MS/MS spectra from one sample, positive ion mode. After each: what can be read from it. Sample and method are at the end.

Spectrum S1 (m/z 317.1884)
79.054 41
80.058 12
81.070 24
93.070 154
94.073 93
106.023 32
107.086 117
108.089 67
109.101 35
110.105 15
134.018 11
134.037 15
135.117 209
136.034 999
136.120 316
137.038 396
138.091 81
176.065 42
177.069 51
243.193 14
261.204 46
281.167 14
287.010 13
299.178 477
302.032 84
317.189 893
Neutral losses: H2O to 299.178. Low-mass fragments fit 135.117 C10H15+, 107.086 C8H11+, 93.070 C7H9+. Candidate ion formulas, none certain: C15H29N2O3S+ 0.11. RT 231 s.

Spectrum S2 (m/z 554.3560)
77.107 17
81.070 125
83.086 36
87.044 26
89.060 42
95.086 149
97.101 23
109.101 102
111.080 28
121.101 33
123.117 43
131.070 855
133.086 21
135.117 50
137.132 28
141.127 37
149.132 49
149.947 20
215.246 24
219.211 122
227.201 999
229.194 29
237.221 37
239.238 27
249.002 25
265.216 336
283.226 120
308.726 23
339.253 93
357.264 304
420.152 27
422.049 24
Low-mass fragments fit 109.101 C8H13+, 95.086 C7H11+, 81.070 C6H9+. Candidate ion formulas, none certain: C26H52NO11+ 0.16. RT 234 s.

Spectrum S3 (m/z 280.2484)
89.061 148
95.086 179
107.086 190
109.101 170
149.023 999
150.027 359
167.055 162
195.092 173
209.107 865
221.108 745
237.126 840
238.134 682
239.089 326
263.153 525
Tentative composition C14H34NO4+. This scan alone may not settle the call. RT 229 s.

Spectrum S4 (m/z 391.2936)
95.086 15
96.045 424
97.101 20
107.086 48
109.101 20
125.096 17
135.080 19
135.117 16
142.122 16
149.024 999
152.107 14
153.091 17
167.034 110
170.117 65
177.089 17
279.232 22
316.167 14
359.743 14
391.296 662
Tentative composition C23H39N2O3+. This scan alone may not settle the call. RT 233 s.

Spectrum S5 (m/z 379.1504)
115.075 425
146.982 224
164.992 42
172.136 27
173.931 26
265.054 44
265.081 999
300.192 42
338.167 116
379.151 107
Assigned ions: 265.081 C8H19NaO6P+, 164.992 C2H7NaO5P+, 146.982 C2H5NaO4P+, 115.075 C6H11O2+. C14H29NaO8P+; most likely C14H29O8P as [M+Na]+. No structure assigned. RT 230 s.

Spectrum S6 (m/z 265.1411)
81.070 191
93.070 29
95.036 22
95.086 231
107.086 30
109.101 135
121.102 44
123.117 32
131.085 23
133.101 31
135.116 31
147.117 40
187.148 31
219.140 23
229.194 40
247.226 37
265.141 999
Tentatively the lipid FA 13:2;O2 (C13H22O4, [M+Na]+). This ion alone may not settle the call. RT 234 s.

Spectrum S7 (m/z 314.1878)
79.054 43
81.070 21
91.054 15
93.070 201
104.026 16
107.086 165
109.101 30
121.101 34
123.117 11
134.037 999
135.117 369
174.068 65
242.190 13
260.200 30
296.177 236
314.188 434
Neutral losses: H2O to 296.177. Low-mass fragments fit 135.117 C10H15+, 107.086 C8H11+, 93.070 C7H9+. Candidate ion formulas, none certain: C18H24N3O2+ 0.23; C16H29NO3P+ 0.15. RT 229 s.

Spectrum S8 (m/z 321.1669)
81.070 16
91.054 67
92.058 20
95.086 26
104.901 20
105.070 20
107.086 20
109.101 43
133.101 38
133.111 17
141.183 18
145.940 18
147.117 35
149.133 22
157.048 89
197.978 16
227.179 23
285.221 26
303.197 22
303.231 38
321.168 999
Tentative composition C16H26NaO5+. This spectrum alone may not be enough to confirm it. RT 228 s.

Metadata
Organism or sample type: Amycolatopsis
Acquired on: Q-Exactive
Study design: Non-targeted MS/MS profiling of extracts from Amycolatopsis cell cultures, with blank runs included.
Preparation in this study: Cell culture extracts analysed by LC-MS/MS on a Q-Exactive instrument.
Sample metadata: material: cell culture extract; method: Q-Exactive LC-MS/MS
Title: Amycolatopsis Extracts
Repository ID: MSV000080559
